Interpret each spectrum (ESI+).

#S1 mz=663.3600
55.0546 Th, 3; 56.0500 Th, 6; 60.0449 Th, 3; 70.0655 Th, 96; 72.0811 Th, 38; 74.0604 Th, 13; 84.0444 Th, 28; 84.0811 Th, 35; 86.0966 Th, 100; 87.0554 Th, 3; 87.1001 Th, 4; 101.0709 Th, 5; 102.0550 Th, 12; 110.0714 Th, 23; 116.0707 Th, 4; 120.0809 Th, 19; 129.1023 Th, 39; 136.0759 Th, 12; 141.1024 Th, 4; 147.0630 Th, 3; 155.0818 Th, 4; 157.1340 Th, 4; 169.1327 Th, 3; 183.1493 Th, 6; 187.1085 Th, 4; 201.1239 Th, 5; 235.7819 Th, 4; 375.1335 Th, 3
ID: Fragments with one fitting formula: 136.0759 C8H10NO+, 129.1023 C6H13N2O+, 120.0809 C8H10N+, 110.0714 C5H8N3+, 102.0550 C4H8NO2+, 101.0709 C4H9N2O+, 86.0966 C5H12N+, 84.0811 C5H10N+, 84.0444 C4H6NO+, 74.0604 C3H8NO+, 72.0811 C4H10N+, 70.0655 C4H8N+, 56.0500 C3H6N+. Observed at 3.6 min.

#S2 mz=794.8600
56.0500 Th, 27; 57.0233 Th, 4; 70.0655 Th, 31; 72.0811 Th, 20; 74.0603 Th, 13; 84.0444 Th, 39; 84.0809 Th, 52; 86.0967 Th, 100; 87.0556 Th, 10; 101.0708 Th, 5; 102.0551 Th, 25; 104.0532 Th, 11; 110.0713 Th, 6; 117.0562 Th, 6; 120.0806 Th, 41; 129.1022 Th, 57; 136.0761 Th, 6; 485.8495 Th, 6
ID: Fragments with one fitting formula: 136.0761 C8H10NO+, 120.0806 C8H10N+, 110.0713 C5H8N3+, 102.0551 C4H8NO2+, 101.0708 C4H9N2O+, 87.0556 C3H7N2O+, 86.0967 C5H12N+, 84.0809 C5H10N+, 84.0444 C4H6NO+, 74.0603 C3H8NO+, 72.0811 C4H10N+, 70.0655 C4H8N+, 56.0500 C3H6N+. Observed at 12.1 min.

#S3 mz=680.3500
56.0499 Th, 6 = C3H6N+; 60.0448 Th, 3; 70.0655 Th, 100 = C4H8N+; 71.0689 Th, 3; 72.0811 Th, 30 = C4H10N+; 74.0604 Th, 15 = C3H8NO+; 84.0446 Th, 15 = C4H6NO+; 84.0811 Th, 24 = C5H10N+; 86.0966 Th, 65 = C5H12N+; 89.0600 Th, 4 = C4H9O2+; 101.0711 Th, 7 = C4H9N2O+; 102.0550 Th, 8 = C4H8NO2+; 110.0717 Th, 17 = C5H8N3+; 120.0811 Th, 18 = C8H10N+; 129.1022 Th, 22 = C6H13N2O+; 136.0763 Th, 12 = C8H10NO+; 141.1027 Th, 3; 143.1180 Th, 9 = C7H15N2O+; 153.1027 Th, 3; 171.1130 Th, 4; 173.1285 Th, 3; 183.1493 Th, 8 = C10H19N2O+; 187.1083 Th, 3; 201.1059 Th, 8; 201.1232 Th, 3; 211.1444 Th, 7 = C11H19N2O2+; 215.1387 Th, 3; 253.1315 Th, 3
ID: Tentative composition C32H50N5O11+. This ion alone may not settle the call. (p = 0.74). Observed at 3.2 min.

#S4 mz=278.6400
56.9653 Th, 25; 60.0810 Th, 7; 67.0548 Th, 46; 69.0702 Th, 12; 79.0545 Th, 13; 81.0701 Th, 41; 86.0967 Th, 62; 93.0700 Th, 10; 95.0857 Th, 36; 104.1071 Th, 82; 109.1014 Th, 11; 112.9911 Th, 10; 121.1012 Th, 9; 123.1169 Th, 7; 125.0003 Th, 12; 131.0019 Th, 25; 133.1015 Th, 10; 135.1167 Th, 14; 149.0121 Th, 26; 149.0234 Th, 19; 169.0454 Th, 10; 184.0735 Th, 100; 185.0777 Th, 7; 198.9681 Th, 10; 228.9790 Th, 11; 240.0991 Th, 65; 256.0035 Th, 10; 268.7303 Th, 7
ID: Fragments with one fitting formula: 69.0702 C5H9+, 67.0548 C5H7+, 60.0810 C3H10N+. Observed at 5.8 min.

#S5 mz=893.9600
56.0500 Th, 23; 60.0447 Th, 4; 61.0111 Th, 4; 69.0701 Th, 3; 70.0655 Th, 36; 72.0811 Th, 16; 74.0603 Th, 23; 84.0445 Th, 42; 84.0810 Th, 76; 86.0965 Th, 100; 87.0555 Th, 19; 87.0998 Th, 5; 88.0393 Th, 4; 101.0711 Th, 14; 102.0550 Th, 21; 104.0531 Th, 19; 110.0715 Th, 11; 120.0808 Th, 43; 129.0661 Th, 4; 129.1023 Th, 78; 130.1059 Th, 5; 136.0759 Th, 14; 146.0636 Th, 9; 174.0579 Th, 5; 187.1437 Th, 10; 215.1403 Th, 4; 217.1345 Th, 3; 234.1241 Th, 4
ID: Fragments with one fitting formula: 136.0759 C8H10NO+, 129.1023 C6H13N2O+, 120.0808 C8H10N+, 110.0715 C5H8N3+, 102.0550 C4H8NO2+, 101.0711 C4H9N2O+, 87.0555 C3H7N2O+, 86.0965 C5H12N+, 84.0810 C5H10N+, 84.0445 C4H6NO+, 74.0603 C3H8NO+, 72.0811 C4H10N+, 70.0655 C4H8N+, 56.0500 C3H6N+. Observed at 12.0 min.

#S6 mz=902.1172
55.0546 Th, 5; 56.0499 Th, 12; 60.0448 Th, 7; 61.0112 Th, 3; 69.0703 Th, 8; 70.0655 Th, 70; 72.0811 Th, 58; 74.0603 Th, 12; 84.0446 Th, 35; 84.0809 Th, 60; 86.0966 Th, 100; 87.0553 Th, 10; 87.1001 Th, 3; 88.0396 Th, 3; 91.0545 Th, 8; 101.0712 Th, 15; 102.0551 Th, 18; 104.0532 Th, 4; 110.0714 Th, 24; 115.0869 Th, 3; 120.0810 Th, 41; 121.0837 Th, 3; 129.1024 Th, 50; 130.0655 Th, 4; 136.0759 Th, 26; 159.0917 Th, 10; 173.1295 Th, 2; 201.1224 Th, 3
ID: Fragments with one fitting formula: 159.0917 C10H11N2+, 136.0759 C8H10NO+, 129.1024 C6H13N2O+, 120.0810 C8H10N+, 110.0714 C5H8N3+, 102.0551 C4H8NO2+, 101.0712 C4H9N2O+, 91.0545 C7H7+, 87.0553 C3H7N2O+, 86.0966 C5H12N+, 84.0809 C5H10N+, 84.0446 C4H6NO+, 74.0603 C3H8NO+, 72.0811 C4H10N+, 70.0655 C4H8N+, 69.0703 C5H9+, 60.0448 C2H6NO+, 56.0499 C3H6N+. Observed at 4.8 min.

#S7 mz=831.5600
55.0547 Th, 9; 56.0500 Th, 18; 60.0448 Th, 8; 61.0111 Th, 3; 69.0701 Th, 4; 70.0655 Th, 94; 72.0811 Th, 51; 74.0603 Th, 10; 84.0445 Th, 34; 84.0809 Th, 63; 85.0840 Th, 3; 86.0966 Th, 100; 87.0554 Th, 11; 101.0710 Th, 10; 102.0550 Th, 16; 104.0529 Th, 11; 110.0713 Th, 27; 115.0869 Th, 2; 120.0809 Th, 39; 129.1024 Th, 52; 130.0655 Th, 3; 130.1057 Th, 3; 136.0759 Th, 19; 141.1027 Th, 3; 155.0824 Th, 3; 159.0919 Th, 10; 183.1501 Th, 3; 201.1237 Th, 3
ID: Fragments with one fitting formula: 159.0919 C10H11N2+, 136.0759 C8H10NO+, 129.1024 C6H13N2O+, 120.0809 C8H10N+, 110.0713 C5H8N3+, 102.0550 C4H8NO2+, 101.0710 C4H9N2O+, 87.0554 C3H7N2O+, 86.0966 C5H12N+, 84.0809 C5H10N+, 84.0445 C4H6NO+, 74.0603 C3H8NO+, 72.0811 C4H10N+, 70.0655 C4H8N+, 60.0448 C2H6NO+, 56.0500 C3H6N+, 55.0547 C4H7+. Observed at 4.6 min.

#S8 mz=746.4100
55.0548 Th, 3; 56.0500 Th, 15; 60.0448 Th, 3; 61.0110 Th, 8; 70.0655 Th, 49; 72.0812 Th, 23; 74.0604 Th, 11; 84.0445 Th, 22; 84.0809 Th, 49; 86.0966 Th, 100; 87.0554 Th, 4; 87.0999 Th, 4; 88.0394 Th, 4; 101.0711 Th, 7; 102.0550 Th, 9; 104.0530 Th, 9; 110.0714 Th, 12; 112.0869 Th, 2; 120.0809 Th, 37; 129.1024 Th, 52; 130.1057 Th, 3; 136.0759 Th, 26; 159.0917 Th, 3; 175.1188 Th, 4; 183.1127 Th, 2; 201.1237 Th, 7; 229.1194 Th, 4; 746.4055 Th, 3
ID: Fragments with one fitting formula: 136.0759 C8H10NO+, 129.1024 C6H13N2O+, 120.0809 C8H10N+, 110.0714 C5H8N3+, 102.0550 C4H8NO2+, 101.0711 C4H9N2O+, 86.0966 C5H12N+, 84.0809 C5H10N+, 84.0445 C4H6NO+, 74.0604 C3H8NO+, 72.0812 C4H10N+, 70.0655 C4H8N+, 56.0500 C3H6N+. Observed at 4.4 min.

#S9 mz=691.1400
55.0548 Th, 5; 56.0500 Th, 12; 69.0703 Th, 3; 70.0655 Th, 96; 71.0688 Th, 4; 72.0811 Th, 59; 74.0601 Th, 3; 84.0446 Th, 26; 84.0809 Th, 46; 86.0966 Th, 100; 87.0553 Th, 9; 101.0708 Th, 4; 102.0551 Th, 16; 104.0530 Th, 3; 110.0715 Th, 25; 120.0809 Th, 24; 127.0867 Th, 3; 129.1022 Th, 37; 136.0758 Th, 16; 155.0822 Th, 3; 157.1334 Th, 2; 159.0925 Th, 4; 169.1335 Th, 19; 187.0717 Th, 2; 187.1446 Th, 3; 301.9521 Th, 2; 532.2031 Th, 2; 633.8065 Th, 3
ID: Fragments with one fitting formula: 136.0758 C8H10NO+, 129.1022 C6H13N2O+, 120.0809 C8H10N+, 102.0551 C4H8NO2+, 87.0553 C3H7N2O+, 86.0966 C5H12N+, 84.0809 C5H10N+, 84.0446 C4H6NO+, 72.0811 C4H10N+, 70.0655 C4H8N+, 56.0500 C3H6N+, 55.0548 C4H7+. Observed at 4.5 min.

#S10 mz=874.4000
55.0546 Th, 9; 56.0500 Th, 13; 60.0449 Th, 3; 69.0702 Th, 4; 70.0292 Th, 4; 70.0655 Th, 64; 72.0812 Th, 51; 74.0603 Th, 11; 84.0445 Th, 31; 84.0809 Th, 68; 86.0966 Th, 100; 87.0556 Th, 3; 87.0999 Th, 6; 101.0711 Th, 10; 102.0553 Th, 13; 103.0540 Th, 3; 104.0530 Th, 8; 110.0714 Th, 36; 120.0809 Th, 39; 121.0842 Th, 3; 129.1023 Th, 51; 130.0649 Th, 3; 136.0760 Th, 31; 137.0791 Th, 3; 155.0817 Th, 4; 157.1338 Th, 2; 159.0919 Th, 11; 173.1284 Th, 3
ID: Fragments with one fitting formula: 159.0919 C10H11N2+, 136.0760 C8H10NO+, 129.1023 C6H13N2O+, 120.0809 C8H10N+, 110.0714 C5H8N3+, 102.0553 C4H8NO2+, 101.0711 C4H9N2O+, 86.0966 C5H12N+, 84.0809 C5H10N+, 84.0445 C4H6NO+, 74.0603 C3H8NO+, 72.0812 C4H10N+, 70.0655 C4H8N+, 56.0500 C3H6N+, 55.0546 C4H7+. Observed at 4.5 min.

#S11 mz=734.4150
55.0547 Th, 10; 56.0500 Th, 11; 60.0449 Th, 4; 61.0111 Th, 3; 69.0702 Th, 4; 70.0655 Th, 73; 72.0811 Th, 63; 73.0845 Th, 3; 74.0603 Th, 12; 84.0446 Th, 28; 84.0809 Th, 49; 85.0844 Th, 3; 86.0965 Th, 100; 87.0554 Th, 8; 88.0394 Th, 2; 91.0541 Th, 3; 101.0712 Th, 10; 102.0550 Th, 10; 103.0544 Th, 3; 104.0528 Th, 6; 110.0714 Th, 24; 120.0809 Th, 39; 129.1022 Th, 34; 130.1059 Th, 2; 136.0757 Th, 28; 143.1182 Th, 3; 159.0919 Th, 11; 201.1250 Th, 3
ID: Fragments with one fitting formula: 159.0919 C10H11N2+, 136.0757 C8H10NO+, 120.0809 C8H10N+, 110.0714 C5H8N3+, 102.0550 C4H8NO2+, 101.0712 C4H9N2O+, 87.0554 C3H7N2O+, 86.0965 C5H12N+, 84.0809 C5H10N+, 84.0446 C4H6NO+, 74.0603 C3H8NO+, 72.0811 C4H10N+, 70.0655 C4H8N+, 56.0500 C3H6N+, 55.0547 C4H7+. Observed at 4.8 min.

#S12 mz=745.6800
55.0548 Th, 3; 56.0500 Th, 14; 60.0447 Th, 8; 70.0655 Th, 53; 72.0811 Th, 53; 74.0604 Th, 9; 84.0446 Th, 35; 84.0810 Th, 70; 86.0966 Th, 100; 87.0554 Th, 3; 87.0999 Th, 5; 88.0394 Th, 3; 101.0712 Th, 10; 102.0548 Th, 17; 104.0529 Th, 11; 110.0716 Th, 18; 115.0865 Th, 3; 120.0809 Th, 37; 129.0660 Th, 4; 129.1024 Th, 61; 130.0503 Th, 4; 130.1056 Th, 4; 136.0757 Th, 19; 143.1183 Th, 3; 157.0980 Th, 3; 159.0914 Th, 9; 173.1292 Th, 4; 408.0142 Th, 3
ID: Candidate ion formulas, none certain: C47H89N2O4+, score 0.18. Fragments with one fitting formula: 159.0914 C10H11N2+, 129.1024 C6H13N2O+, 120.0809 C8H10N+, 102.0548 C4H8NO2+, 101.0712 C4H9N2O+, 86.0966 C5H12N+, 84.0810 C5H10N+, 84.0446 C4H6NO+, 74.0604 C3H8NO+, 72.0811 C4H10N+, 70.0655 C4H8N+, 60.0447 C2H6NO+, 56.0500 C3H6N+. Observed at 4.0 min.

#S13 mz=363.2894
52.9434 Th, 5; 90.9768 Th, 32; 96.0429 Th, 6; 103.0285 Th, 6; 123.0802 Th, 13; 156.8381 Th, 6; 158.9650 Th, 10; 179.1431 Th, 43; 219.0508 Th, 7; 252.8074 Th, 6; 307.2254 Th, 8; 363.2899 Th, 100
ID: Ion formula C23H39O3+; adduct and structure open. This scan alone may not settle the call. Observed at 8.8 min.

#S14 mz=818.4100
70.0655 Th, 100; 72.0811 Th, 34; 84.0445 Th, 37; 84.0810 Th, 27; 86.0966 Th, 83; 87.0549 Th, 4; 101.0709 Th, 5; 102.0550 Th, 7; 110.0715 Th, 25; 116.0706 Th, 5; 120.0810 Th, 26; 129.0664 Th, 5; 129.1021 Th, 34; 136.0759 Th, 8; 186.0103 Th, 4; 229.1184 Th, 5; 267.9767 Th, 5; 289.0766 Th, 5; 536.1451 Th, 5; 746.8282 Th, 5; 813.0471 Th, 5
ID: Fragments with one fitting formula: 136.0759 C8H10NO+, 120.0810 C8H10N+, 116.0706 C5H10NO2+, 110.0715 C5H8N3+, 102.0550 C4H8NO2+, 101.0709 C4H9N2O+, 86.0966 C5H12N+, 84.0810 C5H10N+, 84.0445 C4H6NO+, 72.0811 C4H10N+, 70.0655 C4H8N+. Observed at 3.6 min.

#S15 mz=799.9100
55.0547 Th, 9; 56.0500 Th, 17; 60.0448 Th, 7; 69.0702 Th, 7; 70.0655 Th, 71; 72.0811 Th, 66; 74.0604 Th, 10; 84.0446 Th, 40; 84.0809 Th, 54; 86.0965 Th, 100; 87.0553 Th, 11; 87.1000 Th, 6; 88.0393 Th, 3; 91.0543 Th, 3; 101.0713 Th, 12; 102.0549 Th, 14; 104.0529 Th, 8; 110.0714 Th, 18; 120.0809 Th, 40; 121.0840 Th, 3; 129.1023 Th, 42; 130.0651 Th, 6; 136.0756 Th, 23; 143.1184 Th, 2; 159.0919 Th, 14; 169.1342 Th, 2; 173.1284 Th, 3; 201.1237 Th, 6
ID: Fragments with one fitting formula: 159.0919 C10H11N2+, 130.0651 C9H8N+, 129.1023 C6H13N2O+, 120.0809 C8H10N+, 110.0714 C5H8N3+, 102.0549 C4H8NO2+, 101.0713 C4H9N2O+, 87.0553 C3H7N2O+, 86.0965 C5H12N+, 84.0809 C5H10N+, 84.0446 C4H6NO+, 74.0604 C3H8NO+, 72.0811 C4H10N+, 70.0655 C4H8N+, 69.0702 C5H9+, 60.0448 C2H6NO+, 56.0500 C3H6N+, 55.0547 C4H7+. Observed at 4.9 min.

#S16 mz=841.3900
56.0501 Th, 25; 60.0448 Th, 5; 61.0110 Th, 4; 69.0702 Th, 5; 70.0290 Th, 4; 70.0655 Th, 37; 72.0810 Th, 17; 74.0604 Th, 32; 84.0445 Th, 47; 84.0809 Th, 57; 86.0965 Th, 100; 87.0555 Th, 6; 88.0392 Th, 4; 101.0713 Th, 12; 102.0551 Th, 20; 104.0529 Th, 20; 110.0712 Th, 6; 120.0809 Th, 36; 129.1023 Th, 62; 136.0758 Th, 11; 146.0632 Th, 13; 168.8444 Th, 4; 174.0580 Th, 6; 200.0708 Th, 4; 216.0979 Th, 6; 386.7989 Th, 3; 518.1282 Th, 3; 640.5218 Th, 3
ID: Fragments with one fitting formula: 136.0758 C8H10NO+, 129.1023 C6H13N2O+, 120.0809 C8H10N+, 110.0712 C5H8N3+, 102.0551 C4H8NO2+, 101.0713 C4H9N2O+, 87.0555 C3H7N2O+, 86.0965 C5H12N+, 84.0809 C5H10N+, 84.0445 C4H6NO+, 74.0604 C3H8NO+, 72.0810 C4H10N+, 70.0655 C4H8N+, 60.0448 C2H6NO+, 56.0501 C3H6N+. Observed at 12.0 min.

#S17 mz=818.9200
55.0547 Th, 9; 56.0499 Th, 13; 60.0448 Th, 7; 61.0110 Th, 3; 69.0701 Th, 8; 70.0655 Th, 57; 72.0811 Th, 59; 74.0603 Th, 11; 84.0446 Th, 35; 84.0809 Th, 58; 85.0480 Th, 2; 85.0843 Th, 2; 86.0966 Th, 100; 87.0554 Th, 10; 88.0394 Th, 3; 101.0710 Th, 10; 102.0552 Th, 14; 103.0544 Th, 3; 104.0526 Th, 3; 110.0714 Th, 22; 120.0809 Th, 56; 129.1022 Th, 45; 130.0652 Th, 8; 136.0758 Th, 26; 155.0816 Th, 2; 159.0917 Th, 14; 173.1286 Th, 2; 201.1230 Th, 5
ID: Fragments with one fitting formula: 159.0917 C10H11N2+, 136.0758 C8H10NO+, 130.0652 C9H8N+, 120.0809 C8H10N+, 110.0714 C5H8N3+, 102.0552 C4H8NO2+, 101.0710 C4H9N2O+, 87.0554 C3H7N2O+, 86.0966 C5H12N+, 84.0809 C5H10N+, 84.0446 C4H6NO+, 74.0603 C3H8NO+, 72.0811 C4H10N+, 70.0655 C4H8N+, 69.0701 C5H9+, 60.0448 C2H6NO+, 56.0499 C3H6N+, 55.0547 C4H7+. Observed at 5.1 min.

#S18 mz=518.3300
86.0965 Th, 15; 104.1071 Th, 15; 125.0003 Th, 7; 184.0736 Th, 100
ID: Candidate ion formulas, none certain: C24H49NNaO9+, score 0.45. Fragments with one fitting formula: 104.1071 C5H14NO+, 86.0965 C5H12N+. Observed at 5.6 min.

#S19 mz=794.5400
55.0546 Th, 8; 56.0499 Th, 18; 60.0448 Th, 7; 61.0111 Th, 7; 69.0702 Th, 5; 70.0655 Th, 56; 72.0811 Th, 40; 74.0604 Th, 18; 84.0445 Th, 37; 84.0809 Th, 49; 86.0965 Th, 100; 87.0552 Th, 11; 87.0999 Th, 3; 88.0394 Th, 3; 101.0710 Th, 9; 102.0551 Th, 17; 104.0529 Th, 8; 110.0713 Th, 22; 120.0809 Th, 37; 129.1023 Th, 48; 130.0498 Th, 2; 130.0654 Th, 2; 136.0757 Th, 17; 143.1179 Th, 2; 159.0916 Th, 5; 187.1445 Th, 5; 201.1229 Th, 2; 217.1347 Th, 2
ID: Fragments with one fitting formula: 159.0916 C10H11N2+, 129.1023 C6H13N2O+, 120.0809 C8H10N+, 110.0713 C5H8N3+, 102.0551 C4H8NO2+, 101.0710 C4H9N2O+, 87.0552 C3H7N2O+, 86.0965 C5H12N+, 84.0809 C5H10N+, 84.0445 C4H6NO+, 74.0604 C3H8NO+, 72.0811 C4H10N+, 70.0655 C4H8N+, 60.0448 C2H6NO+, 56.0499 C3H6N+, 55.0546 C4H7+. Observed at 4.6 min.

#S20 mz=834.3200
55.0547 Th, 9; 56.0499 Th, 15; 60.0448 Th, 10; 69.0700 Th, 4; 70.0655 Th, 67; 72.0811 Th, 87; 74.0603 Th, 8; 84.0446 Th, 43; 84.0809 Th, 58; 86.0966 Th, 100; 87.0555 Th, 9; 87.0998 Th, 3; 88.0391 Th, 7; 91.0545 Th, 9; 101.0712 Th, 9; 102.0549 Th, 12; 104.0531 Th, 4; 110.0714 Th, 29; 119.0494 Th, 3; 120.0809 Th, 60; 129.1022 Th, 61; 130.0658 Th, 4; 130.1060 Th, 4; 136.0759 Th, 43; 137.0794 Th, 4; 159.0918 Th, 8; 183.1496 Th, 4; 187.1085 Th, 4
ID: Fragments with one fitting formula: 159.0918 C10H11N2+, 136.0759 C8H10NO+, 129.1022 C6H13N2O+, 120.0809 C8H10N+, 110.0714 C5H8N3+, 102.0549 C4H8NO2+, 101.0712 C4H9N2O+, 91.0545 C7H7+, 88.0391 C3H6NO2+, 87.0555 C3H7N2O+, 86.0966 C5H12N+, 84.0809 C5H10N+, 84.0446 C4H6NO+, 74.0603 C3H8NO+, 72.0811 C4H10N+, 70.0655 C4H8N+, 60.0448 C2H6NO+, 56.0499 C3H6N+, 55.0547 C4H7+. Observed at 4.5 min.

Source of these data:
Species: Mus musculus
Acquired on: Q Exactive
Extract: methanol-water (1:1)
Material: ileum
Method: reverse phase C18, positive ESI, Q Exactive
Study: ABX 3D Mouse Plates 1-16
Tags: 3DMouse
